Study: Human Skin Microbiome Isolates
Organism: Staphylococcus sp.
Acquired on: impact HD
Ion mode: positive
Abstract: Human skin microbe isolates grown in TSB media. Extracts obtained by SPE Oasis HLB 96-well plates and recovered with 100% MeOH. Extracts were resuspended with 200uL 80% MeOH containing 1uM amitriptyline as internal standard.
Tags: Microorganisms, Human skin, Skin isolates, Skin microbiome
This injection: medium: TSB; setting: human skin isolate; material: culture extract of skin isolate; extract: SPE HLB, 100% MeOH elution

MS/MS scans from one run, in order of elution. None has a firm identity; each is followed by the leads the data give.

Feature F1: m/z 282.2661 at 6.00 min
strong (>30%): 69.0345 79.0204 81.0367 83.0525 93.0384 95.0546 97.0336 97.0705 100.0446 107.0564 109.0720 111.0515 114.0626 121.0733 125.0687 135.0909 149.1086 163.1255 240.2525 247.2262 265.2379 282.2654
Losses from the precursor: NH3 to 265.2379.

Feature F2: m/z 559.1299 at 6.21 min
strong (>30%): 559.1298 [C26H25ClN6NaO3S+ (precursor)]
medium (5-30%): 171.0438
weak (<5%): 182.0635 [C9H12NOS+] 223.0457 224.0451 225.0294 226.0255 263.1214 [C14H19N2OS+] 286.9943 [C10H5ClN4NaO3+] 299.0469 301.0498 311.2815 357.0623 557.4097
Tentative composition C26H25ClN6NaO3S+. A better scan would help confirm this.
Possible structures for C26H25ClN6O3S [M+Na]+ (probability): N#CCCN(C1CCCC1)S(=O)(=O)c1ccc(Nc2ncc3c(n2)-c2ccc(Cl)cc2NC(=O)C3)cc1, p=0.08; [C-]#[N+]CCN(C1CCCC1)S(=O)(=O)c1ccc(Nc2ncc3c(n2)-c2ccc(Cl)cc2NC(=O)C3)cc1, p=0.03; other, p=0.89

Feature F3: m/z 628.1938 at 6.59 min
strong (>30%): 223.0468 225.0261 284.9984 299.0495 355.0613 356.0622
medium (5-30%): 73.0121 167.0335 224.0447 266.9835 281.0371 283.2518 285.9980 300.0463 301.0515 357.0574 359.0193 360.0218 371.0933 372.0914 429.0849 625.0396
Formula candidates: C33H30N3O10+ 0.18.

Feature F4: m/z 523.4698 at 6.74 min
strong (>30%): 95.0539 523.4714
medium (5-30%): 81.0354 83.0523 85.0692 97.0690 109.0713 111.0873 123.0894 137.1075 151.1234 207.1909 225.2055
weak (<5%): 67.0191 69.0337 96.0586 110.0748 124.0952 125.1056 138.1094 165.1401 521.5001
Small ions: 151.1234 C9H15N2+, 137.1075 C8H13N2+, 69.0337 C4H5O+.

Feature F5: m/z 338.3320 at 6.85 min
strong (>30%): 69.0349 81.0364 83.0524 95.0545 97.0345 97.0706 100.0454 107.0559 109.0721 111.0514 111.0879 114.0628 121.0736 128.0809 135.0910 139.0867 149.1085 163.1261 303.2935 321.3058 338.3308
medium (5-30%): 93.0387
Losses from the precursor: NH3 to 321.3058, H2O + NH3 to 303.2935.

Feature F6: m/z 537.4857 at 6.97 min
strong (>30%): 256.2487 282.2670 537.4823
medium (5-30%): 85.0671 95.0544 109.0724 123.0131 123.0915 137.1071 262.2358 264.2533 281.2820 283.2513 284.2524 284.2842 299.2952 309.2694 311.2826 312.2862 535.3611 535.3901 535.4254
Small ions: 137.1071 C8H13N2+, 123.0915 C7H11N2+.

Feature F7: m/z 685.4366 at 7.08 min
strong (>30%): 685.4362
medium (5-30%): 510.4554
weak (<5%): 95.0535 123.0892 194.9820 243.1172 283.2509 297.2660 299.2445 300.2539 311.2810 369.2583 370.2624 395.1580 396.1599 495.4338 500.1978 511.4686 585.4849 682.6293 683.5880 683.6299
Tentative composition C37H67O7P2+. A better scan would help confirm this.

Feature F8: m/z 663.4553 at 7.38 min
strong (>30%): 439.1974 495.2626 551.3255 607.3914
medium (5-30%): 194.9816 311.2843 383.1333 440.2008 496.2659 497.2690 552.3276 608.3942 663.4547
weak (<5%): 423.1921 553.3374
Composition C42H64O4P+; not identified further. A better scan would help confirm this.

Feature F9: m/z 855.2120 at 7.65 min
strong (>30%): 855.2114 [C42H40NaO18+ (precursor)]
medium (5-30%): 223.0466 284.9957 299.0511 355.0609 356.0616 357.0589 [C16H14NaO8+] 358.0568 359.0226 [C11H12NaO12+] 360.0182 361.0198 [C16H9O10+] 371.0919 [C23H15O5+] 372.0986 [C23H16O5+•] 373.0885 [C17H18NaO8+]
weak (<5%): 224.0485 225.0420 286.9921 300.0541 301.0471 [C17H10NaO4+] 429.0876 430.0838 431.0803 [C15H20NaO13+]
Tentative composition C42H40NaO18+. A better scan would help confirm this.

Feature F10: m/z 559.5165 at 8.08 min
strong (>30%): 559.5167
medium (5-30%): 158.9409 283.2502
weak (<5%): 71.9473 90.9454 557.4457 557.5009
Likely inorganic or metal-containing ion.

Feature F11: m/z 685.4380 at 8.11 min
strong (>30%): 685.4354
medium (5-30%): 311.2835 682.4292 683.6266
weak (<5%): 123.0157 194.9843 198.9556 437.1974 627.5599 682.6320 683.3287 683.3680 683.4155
Tentative composition C42H63NaO4P+. Another ion of the same compound would help confirm this.

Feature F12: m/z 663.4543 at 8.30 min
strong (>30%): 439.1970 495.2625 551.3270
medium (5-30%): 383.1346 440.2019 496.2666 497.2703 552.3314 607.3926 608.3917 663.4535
Composition C42H64O4P+; not identified further. A better scan would help confirm this.

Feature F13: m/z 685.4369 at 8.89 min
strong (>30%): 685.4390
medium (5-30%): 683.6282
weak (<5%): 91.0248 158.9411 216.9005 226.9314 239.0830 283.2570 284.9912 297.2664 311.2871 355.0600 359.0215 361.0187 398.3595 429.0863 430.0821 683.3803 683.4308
Composition C42H63NaO4P+; not identified further. Another ion of the same compound would help confirm this.

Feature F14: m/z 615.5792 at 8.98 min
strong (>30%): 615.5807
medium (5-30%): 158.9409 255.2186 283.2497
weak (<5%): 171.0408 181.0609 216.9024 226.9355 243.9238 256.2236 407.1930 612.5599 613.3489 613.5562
Tentative composition C38H76N2NaO2+. A better scan would help confirm this.

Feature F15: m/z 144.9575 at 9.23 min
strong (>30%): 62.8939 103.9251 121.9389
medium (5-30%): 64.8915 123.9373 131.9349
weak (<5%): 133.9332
Likely inorganic or metal-containing ion.

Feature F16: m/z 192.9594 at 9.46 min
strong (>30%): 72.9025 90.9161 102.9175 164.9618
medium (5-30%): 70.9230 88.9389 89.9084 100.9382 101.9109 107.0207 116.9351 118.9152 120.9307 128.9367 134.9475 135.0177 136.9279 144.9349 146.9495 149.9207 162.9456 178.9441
Likely inorganic or metal-containing ion.

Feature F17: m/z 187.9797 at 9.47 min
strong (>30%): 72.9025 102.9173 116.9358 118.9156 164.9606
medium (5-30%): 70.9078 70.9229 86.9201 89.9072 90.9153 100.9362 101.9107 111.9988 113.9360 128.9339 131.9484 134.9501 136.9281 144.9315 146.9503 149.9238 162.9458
Likely inorganic or metal-containing ion.

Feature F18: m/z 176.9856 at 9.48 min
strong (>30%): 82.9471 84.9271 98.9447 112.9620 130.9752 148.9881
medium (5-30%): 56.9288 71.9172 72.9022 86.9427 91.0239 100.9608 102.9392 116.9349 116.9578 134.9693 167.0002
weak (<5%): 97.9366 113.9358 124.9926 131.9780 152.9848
Likely inorganic or metal-containing ion.

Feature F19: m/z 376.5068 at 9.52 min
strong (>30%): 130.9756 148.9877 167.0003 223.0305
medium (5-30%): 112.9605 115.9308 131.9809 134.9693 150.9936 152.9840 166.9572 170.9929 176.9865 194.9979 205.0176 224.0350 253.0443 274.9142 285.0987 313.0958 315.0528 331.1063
Likely inorganic or metal-containing ion. A better scan would help confirm this.

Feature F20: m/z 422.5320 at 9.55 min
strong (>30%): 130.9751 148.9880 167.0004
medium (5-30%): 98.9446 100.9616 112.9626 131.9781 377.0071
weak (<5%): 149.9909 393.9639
Likely inorganic or metal-containing ion.

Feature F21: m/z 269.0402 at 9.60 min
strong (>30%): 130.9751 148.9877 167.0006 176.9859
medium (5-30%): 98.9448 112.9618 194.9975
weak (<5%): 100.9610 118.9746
Likely inorganic or metal-containing ion.

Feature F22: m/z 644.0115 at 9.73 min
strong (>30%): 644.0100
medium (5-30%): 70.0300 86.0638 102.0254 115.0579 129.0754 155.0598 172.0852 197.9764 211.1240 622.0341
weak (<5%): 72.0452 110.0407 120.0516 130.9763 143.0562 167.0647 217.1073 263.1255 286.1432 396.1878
Likely inorganic or metal-containing ion. A better scan would help confirm this.

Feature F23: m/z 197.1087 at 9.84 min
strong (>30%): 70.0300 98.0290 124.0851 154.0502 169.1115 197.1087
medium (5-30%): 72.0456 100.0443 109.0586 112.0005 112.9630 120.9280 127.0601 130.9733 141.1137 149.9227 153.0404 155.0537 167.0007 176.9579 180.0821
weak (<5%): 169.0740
Likely inorganic or metal-containing ion. A better scan would help confirm this.

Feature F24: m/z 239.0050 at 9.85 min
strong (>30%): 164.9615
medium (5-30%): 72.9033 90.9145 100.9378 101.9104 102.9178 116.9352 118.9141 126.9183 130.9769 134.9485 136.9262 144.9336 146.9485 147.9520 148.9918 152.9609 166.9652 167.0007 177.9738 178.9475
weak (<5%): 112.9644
Likely inorganic or metal-containing ion.
